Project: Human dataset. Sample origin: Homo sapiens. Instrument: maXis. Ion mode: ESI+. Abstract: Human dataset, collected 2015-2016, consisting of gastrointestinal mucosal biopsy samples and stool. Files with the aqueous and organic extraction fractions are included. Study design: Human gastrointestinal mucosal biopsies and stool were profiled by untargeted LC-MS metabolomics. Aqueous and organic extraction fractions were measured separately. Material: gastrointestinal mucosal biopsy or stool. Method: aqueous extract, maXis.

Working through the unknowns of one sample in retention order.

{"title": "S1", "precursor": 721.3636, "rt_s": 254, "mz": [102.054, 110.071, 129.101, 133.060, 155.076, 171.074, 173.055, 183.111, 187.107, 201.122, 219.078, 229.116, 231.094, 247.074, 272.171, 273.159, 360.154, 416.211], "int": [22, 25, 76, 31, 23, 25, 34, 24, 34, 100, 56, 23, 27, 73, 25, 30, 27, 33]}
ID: Low-mass fragments fit 102.054 C4H8NO2+. No confident formula. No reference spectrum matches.

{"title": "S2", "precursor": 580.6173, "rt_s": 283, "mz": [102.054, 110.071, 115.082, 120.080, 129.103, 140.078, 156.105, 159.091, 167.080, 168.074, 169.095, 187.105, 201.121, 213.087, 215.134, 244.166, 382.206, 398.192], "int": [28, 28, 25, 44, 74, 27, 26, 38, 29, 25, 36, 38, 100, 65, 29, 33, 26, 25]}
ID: Low-mass fragments fit 102.054 C4H8NO2+. No confident formula. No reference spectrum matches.

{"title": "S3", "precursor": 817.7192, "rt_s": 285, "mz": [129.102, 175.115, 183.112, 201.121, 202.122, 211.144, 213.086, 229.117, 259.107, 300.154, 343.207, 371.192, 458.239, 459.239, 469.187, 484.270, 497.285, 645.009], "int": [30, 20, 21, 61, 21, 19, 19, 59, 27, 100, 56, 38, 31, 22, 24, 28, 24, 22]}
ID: No confident formula. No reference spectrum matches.

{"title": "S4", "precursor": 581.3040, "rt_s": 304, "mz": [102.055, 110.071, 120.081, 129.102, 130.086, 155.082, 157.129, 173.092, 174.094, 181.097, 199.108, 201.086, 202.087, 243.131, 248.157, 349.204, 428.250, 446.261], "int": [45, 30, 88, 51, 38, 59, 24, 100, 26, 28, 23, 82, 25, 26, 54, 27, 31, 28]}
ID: Low-mass fragments fit 102.055 C4H8NO2+. No confident formula. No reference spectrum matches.

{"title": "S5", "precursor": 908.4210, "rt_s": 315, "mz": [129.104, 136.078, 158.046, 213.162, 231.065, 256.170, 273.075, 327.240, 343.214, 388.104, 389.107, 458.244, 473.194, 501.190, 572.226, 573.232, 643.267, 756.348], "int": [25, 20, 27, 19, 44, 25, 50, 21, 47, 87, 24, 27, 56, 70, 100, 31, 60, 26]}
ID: No confident formula. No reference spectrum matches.

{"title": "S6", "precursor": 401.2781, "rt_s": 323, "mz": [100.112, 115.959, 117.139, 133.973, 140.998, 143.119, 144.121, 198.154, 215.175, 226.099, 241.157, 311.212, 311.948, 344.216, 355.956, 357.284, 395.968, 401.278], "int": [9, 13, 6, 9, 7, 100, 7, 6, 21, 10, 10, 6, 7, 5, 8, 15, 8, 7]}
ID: Low-mass fragments fit 117.139 C6H17N2+, 100.112 C6H14N+. No confident formula. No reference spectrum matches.

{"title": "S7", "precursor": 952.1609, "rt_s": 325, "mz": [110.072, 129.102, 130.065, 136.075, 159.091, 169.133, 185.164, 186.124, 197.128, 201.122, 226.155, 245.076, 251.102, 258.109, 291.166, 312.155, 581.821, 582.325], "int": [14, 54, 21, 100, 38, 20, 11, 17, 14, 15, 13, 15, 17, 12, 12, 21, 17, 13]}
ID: Low-mass fragments fit 130.065 C9H8N+. Possible markers: 130.065 (indole methylene). No confident formula. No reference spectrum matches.

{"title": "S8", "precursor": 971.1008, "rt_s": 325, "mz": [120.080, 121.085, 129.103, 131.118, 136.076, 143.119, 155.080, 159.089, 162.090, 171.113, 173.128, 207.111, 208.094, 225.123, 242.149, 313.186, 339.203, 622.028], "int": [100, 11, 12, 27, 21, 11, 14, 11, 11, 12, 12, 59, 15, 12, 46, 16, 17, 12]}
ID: No confident formula. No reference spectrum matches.

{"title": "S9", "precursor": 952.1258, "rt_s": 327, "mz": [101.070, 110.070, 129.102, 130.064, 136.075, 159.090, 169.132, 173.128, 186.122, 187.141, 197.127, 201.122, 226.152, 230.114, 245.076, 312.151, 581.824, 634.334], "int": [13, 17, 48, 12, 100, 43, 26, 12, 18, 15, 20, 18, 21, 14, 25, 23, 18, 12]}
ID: Low-mass fragments fit 101.070 C4H9N2O+. No confident formula. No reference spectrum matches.

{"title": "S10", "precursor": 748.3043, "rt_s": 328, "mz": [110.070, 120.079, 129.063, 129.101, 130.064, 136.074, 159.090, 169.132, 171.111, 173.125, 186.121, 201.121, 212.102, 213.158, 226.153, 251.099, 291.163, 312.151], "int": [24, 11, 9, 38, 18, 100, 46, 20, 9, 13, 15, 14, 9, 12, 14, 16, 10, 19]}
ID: No confident formula. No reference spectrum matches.

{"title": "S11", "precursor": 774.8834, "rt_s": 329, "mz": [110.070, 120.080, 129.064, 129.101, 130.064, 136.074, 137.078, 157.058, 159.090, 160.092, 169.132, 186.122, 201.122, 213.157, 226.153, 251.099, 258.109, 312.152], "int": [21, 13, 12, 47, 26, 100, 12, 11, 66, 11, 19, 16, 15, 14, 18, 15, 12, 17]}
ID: No confident formula. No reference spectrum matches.

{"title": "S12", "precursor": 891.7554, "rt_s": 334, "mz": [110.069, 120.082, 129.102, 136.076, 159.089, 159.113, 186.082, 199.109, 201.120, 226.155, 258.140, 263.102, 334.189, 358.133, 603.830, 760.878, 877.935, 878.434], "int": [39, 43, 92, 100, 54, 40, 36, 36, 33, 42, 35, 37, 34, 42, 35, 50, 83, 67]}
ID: No confident formula. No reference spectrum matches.

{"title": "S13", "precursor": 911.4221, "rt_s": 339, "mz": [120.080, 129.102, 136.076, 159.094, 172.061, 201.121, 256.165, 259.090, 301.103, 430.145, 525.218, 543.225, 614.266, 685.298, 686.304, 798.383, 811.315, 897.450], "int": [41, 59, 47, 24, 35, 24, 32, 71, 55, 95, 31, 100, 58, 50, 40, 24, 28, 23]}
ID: No confident formula. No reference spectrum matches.

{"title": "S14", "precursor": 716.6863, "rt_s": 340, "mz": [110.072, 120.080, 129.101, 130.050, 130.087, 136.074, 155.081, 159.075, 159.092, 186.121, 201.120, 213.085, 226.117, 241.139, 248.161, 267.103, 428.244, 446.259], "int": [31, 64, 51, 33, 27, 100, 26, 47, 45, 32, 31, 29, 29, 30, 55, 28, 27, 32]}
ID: Low-mass fragments fit 130.087 C6H12NO2+. No confident formula. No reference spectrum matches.

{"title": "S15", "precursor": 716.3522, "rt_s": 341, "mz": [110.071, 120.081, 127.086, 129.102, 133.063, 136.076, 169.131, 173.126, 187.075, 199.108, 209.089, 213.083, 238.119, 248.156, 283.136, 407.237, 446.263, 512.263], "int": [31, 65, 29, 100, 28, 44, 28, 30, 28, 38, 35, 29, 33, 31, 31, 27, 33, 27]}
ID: No confident formula. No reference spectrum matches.

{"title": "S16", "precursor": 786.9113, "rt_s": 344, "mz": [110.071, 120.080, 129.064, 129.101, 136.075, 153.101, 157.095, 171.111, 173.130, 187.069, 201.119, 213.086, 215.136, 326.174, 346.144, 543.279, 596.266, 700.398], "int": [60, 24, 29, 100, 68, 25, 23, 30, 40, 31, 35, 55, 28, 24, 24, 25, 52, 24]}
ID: No confident formula. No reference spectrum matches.

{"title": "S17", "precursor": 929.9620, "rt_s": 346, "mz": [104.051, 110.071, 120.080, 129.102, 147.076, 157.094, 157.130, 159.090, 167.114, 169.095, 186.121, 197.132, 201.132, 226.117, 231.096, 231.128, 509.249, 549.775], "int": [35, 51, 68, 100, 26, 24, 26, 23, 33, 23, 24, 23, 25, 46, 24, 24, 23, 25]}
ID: No confident formula. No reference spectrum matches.

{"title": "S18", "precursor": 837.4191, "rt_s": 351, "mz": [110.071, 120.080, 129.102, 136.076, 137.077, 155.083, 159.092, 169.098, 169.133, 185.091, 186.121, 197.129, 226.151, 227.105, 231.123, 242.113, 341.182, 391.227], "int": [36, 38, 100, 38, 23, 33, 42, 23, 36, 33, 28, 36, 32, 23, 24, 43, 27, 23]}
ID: No confident formula. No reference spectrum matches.

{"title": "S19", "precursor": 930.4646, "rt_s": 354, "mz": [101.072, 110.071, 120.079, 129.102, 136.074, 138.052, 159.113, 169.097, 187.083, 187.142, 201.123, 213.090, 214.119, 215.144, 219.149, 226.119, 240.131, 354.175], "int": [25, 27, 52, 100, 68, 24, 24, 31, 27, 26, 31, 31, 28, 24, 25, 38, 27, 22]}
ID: Low-mass fragments fit 101.072 C4H9N2O+. No confident formula. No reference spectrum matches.

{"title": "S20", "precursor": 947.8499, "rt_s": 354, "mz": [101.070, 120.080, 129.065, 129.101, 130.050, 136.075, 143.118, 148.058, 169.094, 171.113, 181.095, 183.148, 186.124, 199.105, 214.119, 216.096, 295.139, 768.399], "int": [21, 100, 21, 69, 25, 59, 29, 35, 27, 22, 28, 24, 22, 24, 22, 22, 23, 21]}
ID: Low-mass fragments fit 143.118 C7H15N2O+, 101.070 C4H9N2O+. No confident formula. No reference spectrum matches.

{"title": "S21", "precursor": 246.1515, "rt_s": 358, "mz": [99.023, 101.045, 105.001, 116.053, 124.084, 132.958, 142.157, 143.162, 156.050, 157.103, 183.120, 200.146, 200.177, 201.150, 202.143, 229.126, 243.012, 246.151], "int": [14, 11, 18, 24, 16, 13, 86, 28, 11, 13, 12, 100, 15, 27, 13, 39, 13, 35], "ann": ["", "", "C3H5O2S+ loss of C9H19N", "C5H10NS+ loss of C7H14O2", "", "", "C9H20N+ loss of C3H4O2S", "", "", "C9H17S+ loss of C3H7NO2", "C11H19S+ loss of CH5NO2", "C11H22NS+ loss of CH2O2", "", "", "", "C12H21O2S+ loss of NH3", "", "C12H24NO2S+ (precursor)"]}
ID: Tentative composition C12H24NO2S+.

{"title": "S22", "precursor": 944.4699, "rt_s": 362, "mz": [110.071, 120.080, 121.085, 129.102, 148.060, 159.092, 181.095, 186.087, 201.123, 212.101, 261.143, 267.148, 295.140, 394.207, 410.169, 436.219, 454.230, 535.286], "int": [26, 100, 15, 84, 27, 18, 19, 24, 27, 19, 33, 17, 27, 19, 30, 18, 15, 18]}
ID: No confident formula. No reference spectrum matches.

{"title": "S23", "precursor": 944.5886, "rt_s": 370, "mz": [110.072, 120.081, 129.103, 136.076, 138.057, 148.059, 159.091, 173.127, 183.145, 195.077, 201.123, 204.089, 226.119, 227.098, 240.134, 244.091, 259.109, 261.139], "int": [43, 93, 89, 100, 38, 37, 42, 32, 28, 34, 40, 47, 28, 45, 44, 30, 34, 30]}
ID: No confident formula. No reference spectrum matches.

{"title": "S24", "precursor": 832.3980, "rt_s": 378, "mz": [110.072, 120.080, 129.102, 130.066, 136.075, 155.095, 159.091, 166.086, 187.071, 187.104, 201.123, 213.088, 216.130, 247.109, 253.116, 265.120, 266.115, 350.130], "int": [41, 95, 100, 32, 78, 24, 60, 32, 31, 28, 29, 25, 23, 39, 32, 40, 32, 24], "ann": ["", "", "", "", "C8H10NO+", "", "C10H11N2+", "C9H12NO2+", "", "", "C9H17N2O3+", "", "", "", "", "", "", ""]}
ID: Tentative composition C46H54N7O8+.

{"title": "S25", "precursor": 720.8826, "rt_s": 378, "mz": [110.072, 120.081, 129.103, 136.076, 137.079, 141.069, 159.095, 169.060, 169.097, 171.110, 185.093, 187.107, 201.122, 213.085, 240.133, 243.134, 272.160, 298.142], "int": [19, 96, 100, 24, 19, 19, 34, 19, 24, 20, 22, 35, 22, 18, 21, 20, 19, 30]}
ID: No confident formula. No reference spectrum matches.
